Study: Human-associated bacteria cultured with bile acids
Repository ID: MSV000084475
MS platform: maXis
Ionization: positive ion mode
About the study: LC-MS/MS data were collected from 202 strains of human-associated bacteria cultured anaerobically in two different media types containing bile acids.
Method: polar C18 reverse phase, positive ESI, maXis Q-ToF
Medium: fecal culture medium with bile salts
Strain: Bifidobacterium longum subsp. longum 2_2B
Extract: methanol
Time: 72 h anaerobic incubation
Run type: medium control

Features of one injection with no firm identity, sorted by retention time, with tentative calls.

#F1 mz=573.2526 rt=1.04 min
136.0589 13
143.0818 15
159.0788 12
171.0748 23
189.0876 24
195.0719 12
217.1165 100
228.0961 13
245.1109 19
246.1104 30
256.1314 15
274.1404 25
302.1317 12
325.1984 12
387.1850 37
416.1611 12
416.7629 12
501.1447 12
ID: Ion C23H37N6O11+, likely [M+H]+ of C23H36N6O11; structure open. Class: Carboxylic acids and derivatives. A better scan would help confirm this. (p = 0.89).
Candidates for C23H36N6O11 [M+H]+, with the chance of each: CC(O)C(NC(=O)C1CCCN1C(=O)CNC(=O)C1CC(O)CN1C(=O)C(CCC(=O)O)NC(=O)CN)C(=O)O (in silico), p=13%; something else, p=87%
Peak formulas, by exact mass: 143.0818: C6H11N2O2+; 159.0788: C9H9N3+•; 171.0748: C5H9N5O2+•; 195.0719: C4H11N4O5+; 245.1109: C5H17N4O7+; 274.1404: C11H20N3O5+; 302.1317: C7H20N5O8+; 416.1611: C12H26N5O11+

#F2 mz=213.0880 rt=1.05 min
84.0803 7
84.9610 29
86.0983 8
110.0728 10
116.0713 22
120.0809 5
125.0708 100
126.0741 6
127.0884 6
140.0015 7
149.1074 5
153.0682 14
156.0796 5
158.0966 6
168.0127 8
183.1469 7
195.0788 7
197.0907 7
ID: Ion C9H13N2O4+, likely [M+H]+ of C9H12N2O4; structure open. A better scan would help confirm this. (p = 0.90).
Candidates for C9H12N2O4 [M+H]+, with the chance of each: O=C(O)CC1NC(=O)C2CCCN2C1=O, p=47%; something else, p=53%
Peak formulas, by exact mass: 84.0803: C5H10N+; 116.0713: C5H10NO2+ (loss of C4H3NO2); 120.0809: C8H10N+ (loss of CH3NO4); 125.0708: C6H9N2O+ (loss of C3H4O3)

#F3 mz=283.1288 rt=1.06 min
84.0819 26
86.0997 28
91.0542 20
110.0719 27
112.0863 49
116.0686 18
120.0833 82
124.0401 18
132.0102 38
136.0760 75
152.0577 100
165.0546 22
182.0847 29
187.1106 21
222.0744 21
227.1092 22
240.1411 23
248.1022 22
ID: Best ion formula, uncertain: C13H19N2O5+. A better scan would help confirm this.

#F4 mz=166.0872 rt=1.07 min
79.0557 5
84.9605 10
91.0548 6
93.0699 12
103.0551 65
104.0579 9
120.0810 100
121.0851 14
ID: [M+H]+ of C9H11NO2; best candidate, uncertain: Phenylalanine, NC(Cc1ccccc1)C(=O)O. A better scan would help confirm this. (p = 0.66).
Candidates for C9H11NO2 [M+H]+, with the chance of each: Phenylalanine, NC(Cc1ccccc1)C(=O)O, p=66%; something else, p=34%
Peak formulas, by exact mass: 91.0548: C7H7+ (loss of C2H5NO2); 93.0699: C7H9+ (loss of C2H3NO2); 103.0551: C8H7+ (loss of CH5NO2); 120.0810: C8H10N+ (loss of CH2O2)

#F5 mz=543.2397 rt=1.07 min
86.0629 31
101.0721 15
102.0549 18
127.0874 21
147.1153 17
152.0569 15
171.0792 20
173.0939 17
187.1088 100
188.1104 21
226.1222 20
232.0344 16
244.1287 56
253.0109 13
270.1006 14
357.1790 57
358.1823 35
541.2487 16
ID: Ion C22H35N6O10+, likely [M+H]+ of C22H34N6O10; structure open. A better scan would help confirm this. (p = 0.84).
Peak formulas, by exact mass: 101.0721: C4H9N2O+; 102.0549: C4H8NO2+; 127.0874: C6H11N2O+; 152.0569: C5H6N5O+; 171.0792: C10H9N3+•; 187.1088: C8H15N2O3+; 226.1222: C15H16NO+; 253.0109: C9H5N2O7+; 358.1823: C12H28N3O9+

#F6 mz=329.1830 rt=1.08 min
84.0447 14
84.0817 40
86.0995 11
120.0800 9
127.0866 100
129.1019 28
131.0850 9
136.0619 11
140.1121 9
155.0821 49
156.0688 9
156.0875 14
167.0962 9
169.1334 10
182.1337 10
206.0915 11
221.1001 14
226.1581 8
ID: Best ion formula, uncertain: C14H25N4O5+. (p = 0.52).
Peak formulas, by exact mass: 84.0447: C4H6NO+; 84.0817: C5H10N+; 127.0866: C6H11N2O+; 129.1019: C6H13N2O+; 131.0850: C10H11+; 155.0821: C7H11N2O2+; 169.1334: C9H17N2O+

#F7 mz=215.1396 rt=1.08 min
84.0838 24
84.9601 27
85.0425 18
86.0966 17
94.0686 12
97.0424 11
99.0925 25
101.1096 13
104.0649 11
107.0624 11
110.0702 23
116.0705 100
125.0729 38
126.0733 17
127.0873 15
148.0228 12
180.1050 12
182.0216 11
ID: Composition C10H19N2O3+; not identified further. A better scan would help confirm this. Much of the strong signal is not assigned to this ion.

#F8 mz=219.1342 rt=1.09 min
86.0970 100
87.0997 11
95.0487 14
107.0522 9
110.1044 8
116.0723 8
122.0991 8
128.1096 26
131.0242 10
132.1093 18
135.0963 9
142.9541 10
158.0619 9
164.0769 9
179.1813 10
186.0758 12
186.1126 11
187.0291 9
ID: Ion C9H19N2O4+, likely [M+H]+ of C9H18N2O4; structure open. Class: Carboxylic acids and derivatives. (p = 0.76).
Peak formulas, by exact mass: 86.0970: C5H12N+; 95.0487: C6H7O+

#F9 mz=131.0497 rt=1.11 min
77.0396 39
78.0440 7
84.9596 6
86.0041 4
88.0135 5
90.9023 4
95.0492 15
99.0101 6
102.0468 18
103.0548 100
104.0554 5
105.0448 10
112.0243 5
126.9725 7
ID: Composition C9H7O+; not identified further. A better scan would help confirm this. (p = 0.98).
Peak formulas, by exact mass: 77.0396: C6H5+ (loss of C3H2O); 102.0468: C8H6+•; 103.0548: C8H7+ (loss of CO)

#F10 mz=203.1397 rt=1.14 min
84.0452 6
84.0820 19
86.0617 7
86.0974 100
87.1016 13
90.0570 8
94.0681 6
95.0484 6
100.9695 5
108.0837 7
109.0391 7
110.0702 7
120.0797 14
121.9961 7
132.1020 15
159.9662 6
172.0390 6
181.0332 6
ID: Ion C9H19N2O3+, likely [M+H]+ of C9H18N2O3; structure open. Class: Carboxylic acids and derivatives. (p = 0.79).
Peak formulas, by exact mass: 84.0452: C4H6NO+; 84.0820: C5H10N+; 86.0974: C5H12N+; 95.0484: C6H7O+; 109.0391: C5H5N2O+ (loss of C4H14O2); 132.1020: C6H14NO2+ (loss of C3H5NO)

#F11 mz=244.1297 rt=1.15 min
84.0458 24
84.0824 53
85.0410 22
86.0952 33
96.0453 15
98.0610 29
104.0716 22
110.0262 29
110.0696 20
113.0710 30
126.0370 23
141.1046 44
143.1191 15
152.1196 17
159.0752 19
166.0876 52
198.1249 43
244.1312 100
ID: Best ion formula, uncertain: C10H18N3O4+. A better scan would help confirm this.

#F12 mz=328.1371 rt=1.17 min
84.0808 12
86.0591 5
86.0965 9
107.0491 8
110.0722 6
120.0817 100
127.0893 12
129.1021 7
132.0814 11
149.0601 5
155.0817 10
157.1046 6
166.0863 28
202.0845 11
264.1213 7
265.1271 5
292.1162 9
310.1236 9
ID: Ion C15H22NO7+, likely [M+H]+ of C15H21NO7; structure open. A better scan would help confirm this. (p = 0.70).
Peak formulas, by exact mass: 84.0808: C5H10N+; 86.0965: C5H12N+; 107.0491: C7H7O+; 120.0817: C8H10N+; 132.0814: C9H10N+; 149.0601: C9H9O2+; 166.0863: C9H12NO2+

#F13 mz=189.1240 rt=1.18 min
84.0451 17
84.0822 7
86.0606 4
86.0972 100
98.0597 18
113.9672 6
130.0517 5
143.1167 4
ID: Ion C8H17N2O3+, likely [M+H]+ of C8H16N2O3; structure open. Class: Carboxylic acids and derivatives. (p = 0.84).
Candidates for C8H16N2O3 [M+H]+, with the chance of each: Gly-Leu, CC(C)CC(NC(=O)CN)C(=O)O, p=13%; Gly-Ile, CCC(C)C(NC(=O)CN)C(=O)O, p=10%; something else, p=77%
Peak formulas, by exact mass: 84.0451: C4H6NO+; 86.0606: C4H8NO+; 86.0972: C5H12N+; 98.0597: C5H8NO+ (loss of C3H9NO2)

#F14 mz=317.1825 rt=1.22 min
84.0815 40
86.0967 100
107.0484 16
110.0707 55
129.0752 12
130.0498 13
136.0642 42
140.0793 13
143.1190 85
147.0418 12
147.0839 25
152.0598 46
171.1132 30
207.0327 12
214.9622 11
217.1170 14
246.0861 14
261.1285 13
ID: Ion C13H25N4O5+, likely [M+H]+ of C13H24N4O5; structure open. A better scan would help confirm this. (p = 0.83).
Candidates for C13H24N4O5 [M+H]+, with the chance of each: Gly-Leu-Gln, CC(C)CC(NC(=O)CN)C(=O)NC(CCC(N)=O)C(=O)O, p=14%; Gly-Ile-Gln, CCC(C)C(NC(=O)CN)C(=O)NC(CCC(N)=O)C(=O)O, p=10%; something else, p=76%
Peak formulas, by exact mass: 84.0815: C5H10N+; 86.0967: C5H12N+; 110.0707: C5H8N3+; 130.0498: C5H8NO3+; 136.0642: C7H8N2O+•; 143.1190: C7H15N2O+; 171.1132: C8H15N2O2+

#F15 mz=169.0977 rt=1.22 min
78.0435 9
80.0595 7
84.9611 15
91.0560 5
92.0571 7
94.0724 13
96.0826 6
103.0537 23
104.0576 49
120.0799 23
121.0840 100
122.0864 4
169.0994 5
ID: Best ion formula, uncertain: C8H13N2O2+. Much of the strong signal is not assigned to this ion.
